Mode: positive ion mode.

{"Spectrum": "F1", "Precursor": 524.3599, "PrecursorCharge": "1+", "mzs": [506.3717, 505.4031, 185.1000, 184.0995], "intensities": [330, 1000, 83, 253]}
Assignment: Ion formula probably C26H53NO7P+. What was isolated is the M+2 isotope of that ion. RT = 7.8 min

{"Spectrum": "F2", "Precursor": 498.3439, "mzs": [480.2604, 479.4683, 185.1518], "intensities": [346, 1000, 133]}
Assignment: Ion formula probably C24H51NO7P+. What was isolated is the M+2 isotope of that ion. RT = 7.5 min

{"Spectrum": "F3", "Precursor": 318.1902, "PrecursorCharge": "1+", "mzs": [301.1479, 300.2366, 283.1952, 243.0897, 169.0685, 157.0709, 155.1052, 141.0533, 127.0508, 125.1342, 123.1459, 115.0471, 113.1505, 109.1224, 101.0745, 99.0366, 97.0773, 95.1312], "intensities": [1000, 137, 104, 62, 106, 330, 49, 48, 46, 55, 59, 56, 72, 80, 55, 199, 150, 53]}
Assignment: Composition C15H28NO6+; not identified further. This scan alone may not settle the call. Some main peaks are unassigned, so the spectrum may be mixed. RT = 7.5 min

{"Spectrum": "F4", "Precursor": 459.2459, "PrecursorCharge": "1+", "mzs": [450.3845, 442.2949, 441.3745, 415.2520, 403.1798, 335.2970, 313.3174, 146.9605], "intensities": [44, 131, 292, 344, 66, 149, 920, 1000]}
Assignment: Ion formula probably C21H41NaO7P+. This scan alone may not settle the call. RT = 7.6 min

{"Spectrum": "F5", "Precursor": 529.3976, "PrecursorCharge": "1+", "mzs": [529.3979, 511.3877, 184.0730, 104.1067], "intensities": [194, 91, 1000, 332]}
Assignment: By mass alone: 104.1067 C5H14NO+. Often a marker: 104.1067 (choline); isomers are possible. Formula candidates: C25H58N2O7P+, score 0.23. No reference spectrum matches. RT = 7.7 min

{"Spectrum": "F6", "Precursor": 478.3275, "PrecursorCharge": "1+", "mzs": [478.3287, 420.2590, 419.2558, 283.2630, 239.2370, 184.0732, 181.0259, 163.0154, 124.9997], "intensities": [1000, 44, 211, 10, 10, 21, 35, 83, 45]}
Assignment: Likely the lipid LPC O-16:2 (C24H48NO6P, [M+H]+). (p = 0.74). RT = 7.6 min.
Assigned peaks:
478.3287 C24H49NO6P+ (precursor)
419.2558 C21H40O6P+
283.2630 C18H35O2+
239.2370 C16H31O+
184.0732 C5H15NO4P+
181.0259 C5H10O5P+
163.0154 C5H8O4P+
124.9997 C2H6O4P+

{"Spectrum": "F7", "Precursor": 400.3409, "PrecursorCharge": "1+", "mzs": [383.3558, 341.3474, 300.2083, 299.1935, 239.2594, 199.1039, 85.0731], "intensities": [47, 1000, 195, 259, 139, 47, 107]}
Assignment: Ion formula probably C23H46NO4+. Some main peaks are unassigned, so the spectrum may be mixed. RT = 7.3 min

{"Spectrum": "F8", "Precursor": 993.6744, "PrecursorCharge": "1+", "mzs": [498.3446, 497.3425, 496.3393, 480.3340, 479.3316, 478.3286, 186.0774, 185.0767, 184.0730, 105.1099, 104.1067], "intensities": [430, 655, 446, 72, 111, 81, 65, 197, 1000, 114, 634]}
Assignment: Ion formula probably C48H101N2O14P2+. What was isolated is the M+2 isotope of that ion. (p = 0.76). RT = 7.6 min

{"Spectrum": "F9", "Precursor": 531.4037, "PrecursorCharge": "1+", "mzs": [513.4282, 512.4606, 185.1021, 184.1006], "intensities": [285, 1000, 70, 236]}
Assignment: Ion formula probably C33H55O5+. This scan alone may not settle the call. Some main peaks are unassigned, so the spectrum may be mixed. RT = 7.8 min

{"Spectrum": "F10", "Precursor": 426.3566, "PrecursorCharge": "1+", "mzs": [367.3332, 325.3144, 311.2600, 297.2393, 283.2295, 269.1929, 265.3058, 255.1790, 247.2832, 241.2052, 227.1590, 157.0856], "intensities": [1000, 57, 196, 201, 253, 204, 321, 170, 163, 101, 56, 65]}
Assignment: Ion formula probably C25H48NO4+. This scan alone may not settle the call. RT = 7.5 min

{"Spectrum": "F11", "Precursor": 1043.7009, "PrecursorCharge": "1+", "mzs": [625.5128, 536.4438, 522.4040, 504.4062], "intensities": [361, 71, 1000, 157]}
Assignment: Ion formula probably C52H105N2O14P2+. This scan alone may not settle the call. Some main peaks are unassigned, so the spectrum may be mixed. RT = 7.8 min

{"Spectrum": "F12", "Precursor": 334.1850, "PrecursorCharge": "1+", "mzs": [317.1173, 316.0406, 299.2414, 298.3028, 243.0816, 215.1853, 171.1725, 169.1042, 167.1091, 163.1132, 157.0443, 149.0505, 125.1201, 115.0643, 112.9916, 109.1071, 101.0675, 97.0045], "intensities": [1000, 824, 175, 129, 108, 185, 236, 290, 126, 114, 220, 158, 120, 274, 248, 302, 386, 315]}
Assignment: Composition C15H28NO7+; not identified further. This scan alone may not settle the call. Some main peaks are unassigned, so the spectrum may be mixed. RT = 7.3 min

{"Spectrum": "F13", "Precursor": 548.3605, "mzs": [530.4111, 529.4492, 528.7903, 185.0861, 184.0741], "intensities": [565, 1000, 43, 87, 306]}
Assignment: Composition C28H53NO7P+; not identified further. What was isolated is the M+2 isotope of that ion. RT = 7.4 min

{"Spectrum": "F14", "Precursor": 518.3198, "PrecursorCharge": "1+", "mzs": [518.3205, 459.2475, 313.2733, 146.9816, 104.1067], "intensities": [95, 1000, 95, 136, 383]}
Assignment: Likely the lipid LPC 16:0 (C24H50NO7P, [M+Na]+). (p = 0.73). RT = 7.5 min.
Assigned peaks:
518.3205 C24H50NNaO7P+ (precursor)
459.2475 C21H41NaO7P+
313.2733 C19H37O3+
146.9816 C2H5NaO4P+
104.1067 C5H14NO+

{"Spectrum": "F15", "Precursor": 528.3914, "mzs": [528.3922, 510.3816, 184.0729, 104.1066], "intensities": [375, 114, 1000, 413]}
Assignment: Neutral losses: H2O to 510.3816. By mass alone: 104.1066 C5H14NO+. Often a marker: 104.1066 (choline); isomers are possible. No formula scored well. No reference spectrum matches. RT = 7.8 min

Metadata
Mass spectrometer: LTQ Velos ETD
Run type: pooled QC
Method: LC-MS/MS lipidomics positive mode
Title: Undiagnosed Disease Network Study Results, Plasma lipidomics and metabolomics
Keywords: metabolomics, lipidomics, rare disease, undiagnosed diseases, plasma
